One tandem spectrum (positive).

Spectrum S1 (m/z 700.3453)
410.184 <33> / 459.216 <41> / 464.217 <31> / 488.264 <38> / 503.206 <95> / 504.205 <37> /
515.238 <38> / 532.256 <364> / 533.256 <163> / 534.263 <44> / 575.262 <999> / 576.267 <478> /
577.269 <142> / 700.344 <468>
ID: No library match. Tentative formulas, best first: C42H48F2NO6+ 0.84. Top candidate: [M+H]+ of C42H47F2NO6. If C42H48F2NO6+: fragments: 575.262 C35H37F2O5+, 503.206 C31H29F2O4+. Observed at 4.7 min.

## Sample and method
Species: Homo sapiens
MS platform: maXis
Preparation in this study: Feces extracted in 50% MeOH with sulfamethazine, diluted 10x, C18 reversed-phase UHPLC on a Bruker maXis Impact QTOF.
Treatment: with buffer
Method: C18 RP-UHPLC, Bruker maXis Impact
Material: feces
Clinical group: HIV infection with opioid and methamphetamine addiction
Extract: 50% methanol
Dataset: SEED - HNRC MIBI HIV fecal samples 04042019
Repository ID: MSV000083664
